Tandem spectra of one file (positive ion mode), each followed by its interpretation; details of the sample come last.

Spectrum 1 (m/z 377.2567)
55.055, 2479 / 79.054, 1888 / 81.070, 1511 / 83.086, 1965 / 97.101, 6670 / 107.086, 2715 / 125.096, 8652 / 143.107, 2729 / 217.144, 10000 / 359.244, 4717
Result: Formula candidates: C18H38N2O4P+ (score 0.25, explains 92%). Fragments with one fitting formula: 143.107 C8H15O2+, 107.086 C8H11+, 97.101 C7H13+, 83.086 C6H11+, 81.070 C6H9+, 79.054 C6H7+, 55.055 C4H7+. RT = 214 s

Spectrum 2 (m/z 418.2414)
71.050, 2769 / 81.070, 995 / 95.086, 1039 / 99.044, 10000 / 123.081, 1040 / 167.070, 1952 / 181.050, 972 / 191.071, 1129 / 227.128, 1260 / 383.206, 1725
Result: Ion C20H36NO8+, likely [M+NH4]+ of C20H32O8; structure open. RT = 214 s.
Peaks:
71.050: C4H7O+
81.070: C6H9+
95.086: C7H11+
99.044: C5H7O2+
167.070: C9H11O3+
181.050: C9H9O4+
191.071: C11H11O3+
227.128: C12H19O4+
383.206: C20H31O7+

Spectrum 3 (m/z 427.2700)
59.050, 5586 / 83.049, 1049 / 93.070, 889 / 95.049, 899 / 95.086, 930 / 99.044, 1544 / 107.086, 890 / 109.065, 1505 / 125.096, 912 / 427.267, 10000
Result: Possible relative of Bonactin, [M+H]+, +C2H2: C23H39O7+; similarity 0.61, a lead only. Formula candidates: C23H39O7+ (score 0.58, explains 100%). If C23H39O7+: peaks explained: 109.065 C7H9O+, 107.086 C8H11+, 99.044 C5H7O2+, 95.086 C7H11+, 95.049 C6H7O+, 93.070 C7H9+, 83.049 C5H7O+, 59.050 C3H7O+. RT = 214 s

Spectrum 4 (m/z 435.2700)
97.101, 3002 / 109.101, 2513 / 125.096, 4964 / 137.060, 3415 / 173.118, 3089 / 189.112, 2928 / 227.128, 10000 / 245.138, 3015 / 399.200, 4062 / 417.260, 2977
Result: Ion formula probably C20H39N2O8+. This ion alone may not settle the call. RT = 214 s.
Peaks:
97.101: C7H13+
109.101: C8H13+
137.060: C8H9O2+
173.118: C9H17O3+
189.112: C9H17O4+
227.128: C12H19O4+
245.138: C12H21O5+
417.260: C20H37N2O7+

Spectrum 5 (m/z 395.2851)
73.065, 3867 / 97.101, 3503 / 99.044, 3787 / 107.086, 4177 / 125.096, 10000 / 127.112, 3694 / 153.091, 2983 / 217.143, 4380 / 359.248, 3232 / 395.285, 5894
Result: Fragments with one fitting formula: 107.086 C8H11+, 99.044 C5H7O2+, 97.101 C7H13+, 73.065 C4H9O+. RT = 215 s

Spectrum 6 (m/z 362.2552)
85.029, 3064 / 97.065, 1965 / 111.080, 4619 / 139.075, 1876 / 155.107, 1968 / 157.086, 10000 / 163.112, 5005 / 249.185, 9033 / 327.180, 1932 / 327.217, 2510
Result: Ion C18H36NO6+, likely [M+NH4]+ of C18H32O6; structure open. RT = 215 s.
Peaks:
85.029: C4H5O2+
97.065: C6H9O+
111.080: C7H11O+
139.075: C8H11O2+
155.107: C9H15O2+
157.086: C8H13O3+
163.112: C11H15O+
249.185: C16H25O2+
327.217: C18H31O5+

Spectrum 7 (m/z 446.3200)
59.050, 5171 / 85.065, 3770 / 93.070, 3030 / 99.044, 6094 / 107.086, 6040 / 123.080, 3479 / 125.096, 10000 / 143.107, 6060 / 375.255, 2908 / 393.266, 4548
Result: Fragments with one fitting formula: 143.107 C8H15O2+, 107.086 C8H11+, 99.044 C5H7O2+, 93.070 C7H9+, 85.065 C5H9O+, 59.050 C3H7O+. RT = 216 s

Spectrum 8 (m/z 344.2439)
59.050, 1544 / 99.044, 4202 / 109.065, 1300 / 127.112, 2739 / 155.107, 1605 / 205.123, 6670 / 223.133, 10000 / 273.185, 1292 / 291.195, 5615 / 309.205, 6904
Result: Ion C18H34NO5+, likely [M+NH4]+ of C18H30O5; structure open. RT = 216 s.
Peaks:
59.050: C3H7O+
99.044: C5H7O2+
109.065: C7H9O+
127.112: C8H15O+
155.107: C9H15O2+
273.185: C18H25O2+
291.195: C18H27O3+
309.205: C18H29O4+

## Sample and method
Sample origin: Homo sapiens
Mass spectrometer: Q Exactive
Sample metadata: method: C18 positive ESI, Q Exactive; clinical group: healthy; extract: ethanol-water (9:1); material: arm skin
Study: Amerindians UrbanizationGradient
MassIVE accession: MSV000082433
